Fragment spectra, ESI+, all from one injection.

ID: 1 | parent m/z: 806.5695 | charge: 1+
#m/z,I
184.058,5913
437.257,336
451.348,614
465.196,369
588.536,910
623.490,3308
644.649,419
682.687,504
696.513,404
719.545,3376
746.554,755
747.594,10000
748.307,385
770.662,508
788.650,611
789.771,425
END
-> Best ion formula, uncertain: C46H81NO8P+. RT 49.5 min.

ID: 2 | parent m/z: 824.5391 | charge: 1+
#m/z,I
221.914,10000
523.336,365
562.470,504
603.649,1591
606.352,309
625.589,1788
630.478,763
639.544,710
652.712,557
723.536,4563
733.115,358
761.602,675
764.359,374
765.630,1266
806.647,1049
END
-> Ion formula C43H80NNaO10P+; adduct and structure open. A better scan would help confirm this. Much of the strong signal is not assigned to this ion. RT 49.2 min.

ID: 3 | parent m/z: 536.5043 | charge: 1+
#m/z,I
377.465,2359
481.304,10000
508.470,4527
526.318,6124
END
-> Best ion formula, uncertain: C34H66NO3+. This ion alone may not settle the call. RT 50.9 min.

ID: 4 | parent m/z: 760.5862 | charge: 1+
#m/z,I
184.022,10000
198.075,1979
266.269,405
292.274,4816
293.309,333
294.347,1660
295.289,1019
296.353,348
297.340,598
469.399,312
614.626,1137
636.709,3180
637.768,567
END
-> Best ion formula, uncertain: C42H83NO8P+. RT 56.6 min.

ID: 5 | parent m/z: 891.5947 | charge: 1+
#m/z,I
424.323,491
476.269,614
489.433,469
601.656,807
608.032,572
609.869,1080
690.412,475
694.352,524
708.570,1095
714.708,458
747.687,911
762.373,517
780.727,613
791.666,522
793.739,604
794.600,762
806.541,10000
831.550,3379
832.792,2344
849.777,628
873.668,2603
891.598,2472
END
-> Best ion formula, uncertain: C47H88O13P+. This ion alone may not settle the call. RT 51.9 min.

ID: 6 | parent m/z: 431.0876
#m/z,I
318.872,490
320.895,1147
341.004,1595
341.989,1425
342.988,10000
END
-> Reads as inorganic or metal-containing ion. A better scan would help confirm this. RT 47.7 min.

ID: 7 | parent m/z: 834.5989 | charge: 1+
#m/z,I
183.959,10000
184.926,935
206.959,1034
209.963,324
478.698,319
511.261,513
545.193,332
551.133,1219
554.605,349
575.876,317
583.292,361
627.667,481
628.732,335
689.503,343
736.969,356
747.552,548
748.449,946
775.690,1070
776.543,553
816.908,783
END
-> Best ion formula, uncertain: C48H85NO8P+. A better scan would help confirm this. Much of the strong signal is not assigned to this ion. RT 51.7 min.

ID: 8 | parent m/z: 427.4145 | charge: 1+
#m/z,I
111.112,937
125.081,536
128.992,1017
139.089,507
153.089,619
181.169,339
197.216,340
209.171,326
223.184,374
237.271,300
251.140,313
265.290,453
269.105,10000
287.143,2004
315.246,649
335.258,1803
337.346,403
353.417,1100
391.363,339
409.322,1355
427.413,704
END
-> Best ion formula, uncertain: C27H55O3+. This ion alone may not settle the call. Much of the strong signal is not assigned to this ion. RT 49.8 min.

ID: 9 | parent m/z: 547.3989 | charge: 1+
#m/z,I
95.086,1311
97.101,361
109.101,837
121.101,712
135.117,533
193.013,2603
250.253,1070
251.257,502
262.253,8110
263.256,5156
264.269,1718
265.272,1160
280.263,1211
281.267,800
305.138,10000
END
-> [M+H]+ of C33H54O6; a weak lead is trioctyl benzene-1,2,4-tricarboxylate, CCCCCCCCOC(=O)c1ccc(C(=O)OCCCCCCCC)c(C(=O)OCCCCCCCC)c1 or something close to it. Much of the strong signal is not assigned to this ion. RT 54.9 min.

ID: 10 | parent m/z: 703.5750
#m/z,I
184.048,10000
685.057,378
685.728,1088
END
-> Best ion formula, uncertain: C39H80N2O6P+. RT 53.0 min.

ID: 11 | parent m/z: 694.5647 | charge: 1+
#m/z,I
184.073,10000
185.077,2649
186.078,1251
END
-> Best ion formula, uncertain: C38H79NO7P+. The selected precursor is its M+2 isotope peak. RT 53.7 min.

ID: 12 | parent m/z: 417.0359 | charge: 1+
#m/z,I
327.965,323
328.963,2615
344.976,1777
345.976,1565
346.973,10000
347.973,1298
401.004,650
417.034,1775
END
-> Reads as inorganic or metal-containing ion. RT 53.9 min.

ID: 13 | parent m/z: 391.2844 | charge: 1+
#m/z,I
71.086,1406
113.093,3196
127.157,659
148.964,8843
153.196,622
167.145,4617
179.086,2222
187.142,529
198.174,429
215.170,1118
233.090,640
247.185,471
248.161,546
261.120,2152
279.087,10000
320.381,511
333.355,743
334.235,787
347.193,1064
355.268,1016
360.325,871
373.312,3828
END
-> Best ion formula, uncertain: C24H39O4+. Much of the strong signal is not assigned to this ion. RT 49.7 min.

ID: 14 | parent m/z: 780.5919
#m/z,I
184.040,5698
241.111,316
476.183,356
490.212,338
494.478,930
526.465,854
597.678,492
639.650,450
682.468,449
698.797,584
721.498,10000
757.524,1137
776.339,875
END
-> Best ion formula, uncertain: C45H83NO7P+. A better scan would help confirm this. RT 55.1 min.

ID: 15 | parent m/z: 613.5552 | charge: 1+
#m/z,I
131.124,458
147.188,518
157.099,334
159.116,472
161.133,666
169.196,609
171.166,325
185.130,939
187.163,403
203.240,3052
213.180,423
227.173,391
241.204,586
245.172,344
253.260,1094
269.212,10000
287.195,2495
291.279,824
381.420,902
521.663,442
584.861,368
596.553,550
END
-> Low-mass fragments fit 169.196 C12H25+, 161.133 C12H17+. RT 49.4 min.

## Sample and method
Sample origin: Homo sapiens
Instrument: LTQ Orbitrap Velos
Time: 7 h
Strain: Calu-3
Material: cultured lung cells, lipid extract
Treatment: pandemic H1N1 influenza virus (Cal04)
Extract: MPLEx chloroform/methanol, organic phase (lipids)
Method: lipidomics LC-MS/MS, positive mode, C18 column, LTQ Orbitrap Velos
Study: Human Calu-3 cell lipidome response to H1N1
Keywords: omics, lipidomics, H7N9
